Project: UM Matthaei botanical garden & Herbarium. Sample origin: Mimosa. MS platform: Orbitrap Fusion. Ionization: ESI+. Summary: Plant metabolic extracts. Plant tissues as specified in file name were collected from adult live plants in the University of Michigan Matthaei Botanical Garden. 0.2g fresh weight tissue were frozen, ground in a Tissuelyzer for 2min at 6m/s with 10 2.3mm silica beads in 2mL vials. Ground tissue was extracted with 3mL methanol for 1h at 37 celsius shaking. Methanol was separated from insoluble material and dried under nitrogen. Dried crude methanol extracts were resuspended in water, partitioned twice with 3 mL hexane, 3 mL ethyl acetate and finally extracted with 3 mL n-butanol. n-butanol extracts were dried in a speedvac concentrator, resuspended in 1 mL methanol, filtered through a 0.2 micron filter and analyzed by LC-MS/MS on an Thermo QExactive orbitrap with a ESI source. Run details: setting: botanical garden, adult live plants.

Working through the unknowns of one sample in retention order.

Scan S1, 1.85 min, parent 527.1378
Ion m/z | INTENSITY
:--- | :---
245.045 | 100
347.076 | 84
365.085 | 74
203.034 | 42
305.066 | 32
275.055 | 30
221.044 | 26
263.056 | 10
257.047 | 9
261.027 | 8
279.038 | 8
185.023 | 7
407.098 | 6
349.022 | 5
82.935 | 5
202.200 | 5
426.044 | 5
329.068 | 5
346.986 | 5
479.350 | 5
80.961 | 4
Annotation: Precursor loses C6H10O5 to 365.085, C6H12O6 to 347.076, C12H20O10 to 203.034. Tentative formulas, best first: C17H28N4O13P+, score 0.15.

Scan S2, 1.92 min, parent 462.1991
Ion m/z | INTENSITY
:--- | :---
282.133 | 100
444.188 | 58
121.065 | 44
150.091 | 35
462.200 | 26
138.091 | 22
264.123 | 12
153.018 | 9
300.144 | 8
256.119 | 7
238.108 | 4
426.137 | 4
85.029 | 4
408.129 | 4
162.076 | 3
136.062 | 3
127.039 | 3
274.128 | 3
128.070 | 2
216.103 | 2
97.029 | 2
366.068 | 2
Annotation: Fragments with one fitting formula: 121.065 C8H9O+.

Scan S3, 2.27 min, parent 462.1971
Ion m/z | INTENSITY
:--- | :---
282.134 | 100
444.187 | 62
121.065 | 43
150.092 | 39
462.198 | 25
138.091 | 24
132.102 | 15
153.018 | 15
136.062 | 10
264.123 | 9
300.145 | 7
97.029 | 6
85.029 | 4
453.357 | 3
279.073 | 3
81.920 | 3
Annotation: Tentative composition C20H32NO11+. This spectrum alone may not be enough to confirm it. Estimated probability 0.58.
Annotated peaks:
- m/z 462.198 C20H32NO11+ precursor
- m/z 444.187 C20H30NO10+ loss of H2O
- m/z 300.145 C14H22NO6+
- m/z 282.134 C14H20NO5+
- m/z 150.092 C9H12NO+
- m/z 121.065 C8H9O+
- m/z 97.029 C5H5O2+

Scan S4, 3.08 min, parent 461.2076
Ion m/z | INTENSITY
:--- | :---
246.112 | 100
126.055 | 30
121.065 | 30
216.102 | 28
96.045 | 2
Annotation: Tentative composition C27H29N2O5+. Estimated probability 0.64.
Annotated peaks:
- m/z 246.112 C14H16NO3+
- m/z 216.102 C13H14NO2+
- m/z 126.055 C6H8NO2+
- m/z 121.065 C8H9O+

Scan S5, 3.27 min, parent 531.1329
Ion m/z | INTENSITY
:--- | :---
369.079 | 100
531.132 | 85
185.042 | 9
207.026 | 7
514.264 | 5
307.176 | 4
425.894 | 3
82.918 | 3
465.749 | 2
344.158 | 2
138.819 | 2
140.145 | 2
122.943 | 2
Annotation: Tentative composition C20H28NaO15+. This scan alone may not settle the call.

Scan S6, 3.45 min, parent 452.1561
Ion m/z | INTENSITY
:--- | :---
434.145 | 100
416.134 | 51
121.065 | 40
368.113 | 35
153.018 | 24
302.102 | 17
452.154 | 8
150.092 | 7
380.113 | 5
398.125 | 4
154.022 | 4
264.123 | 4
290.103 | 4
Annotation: Ion formula C21H26NO10+; adduct and structure open. This scan alone may not settle the call. Estimated probability 0.90.
Annotated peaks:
- m/z 452.154 C21H26NO10+ precursor
- m/z 434.145 C21H24NO9+ loss of H2O
- m/z 416.134 C21H22NO8+ loss of 2 H2O
- m/z 398.125 C21H20NO7+ loss of 3 H2O
- m/z 380.113 C21H18NO6+ loss of H8O4
- m/z 368.113 C17H20O9+•
- m/z 302.102 C16H16NO5+
- m/z 150.092 C9H12NO+
- m/z 121.065 C8H9O+

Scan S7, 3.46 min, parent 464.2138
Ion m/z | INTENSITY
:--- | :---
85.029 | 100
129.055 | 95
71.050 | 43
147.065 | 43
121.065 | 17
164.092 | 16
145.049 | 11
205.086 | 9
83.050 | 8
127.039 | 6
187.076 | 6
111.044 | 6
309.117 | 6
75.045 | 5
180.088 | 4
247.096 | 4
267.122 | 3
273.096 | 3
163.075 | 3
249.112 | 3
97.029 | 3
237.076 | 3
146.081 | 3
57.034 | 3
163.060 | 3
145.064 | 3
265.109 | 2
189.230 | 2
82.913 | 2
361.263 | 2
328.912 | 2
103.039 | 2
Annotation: Tentatively CC1OC(OCC2OC(OCCc3ccc(O)cc3)C(O)C(O)C2O)C(O)C(O)C1O or a related isomer (C20H30O11, [M+NH4]+). Estimated probability 0.51.
Annotated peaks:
- m/z 205.086 C12H13O3+
- m/z 187.076 C12H11O2+
- m/z 164.092 C6H14NO4+
- m/z 147.065 C6H11O4+
- m/z 145.049 C6H9O4+
- m/z 129.055 C6H9O3+
- m/z 127.039 C6H7O3+
- m/z 121.065 C8H9O+
- m/z 111.044 C6H7O2+
- m/z 85.029 C4H5O2+
- m/z 83.050 C5H7O+
- m/z 75.045 C3H7O2+
- m/z 71.050 C4H7O+
Possible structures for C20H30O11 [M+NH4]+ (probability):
- 0.08 crosatoside B, CC1OC(OC2C(OCCc3ccc(O)cc3)OC(CO)C(O)C2O)C(O)C(O)C1O
- 0.07 CC1OC(OCC2OC(Oc3ccc(CCO)cc3)C(O)C(O)C2O)C(O)C(O)C1O
- 0.05 CC1OC(OCC2OC(OCCc3ccc(O)cc3)C(O)C(O)C2O)C(O)C(O)C1O
- 0.80 not listed

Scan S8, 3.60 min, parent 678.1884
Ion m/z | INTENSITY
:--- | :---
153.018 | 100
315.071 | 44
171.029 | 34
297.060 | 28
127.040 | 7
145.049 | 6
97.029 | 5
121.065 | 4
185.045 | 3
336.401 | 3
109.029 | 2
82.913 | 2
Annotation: Tentative composition C27H36NO19+. Estimated probability 0.74.
Annotated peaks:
- m/z 171.029 C7H7O5+
- m/z 145.049 C6H9O4+
- m/z 127.040 C6H7O3+
- m/z 121.065 C8H9O+
- m/z 97.029 C5H5O2+
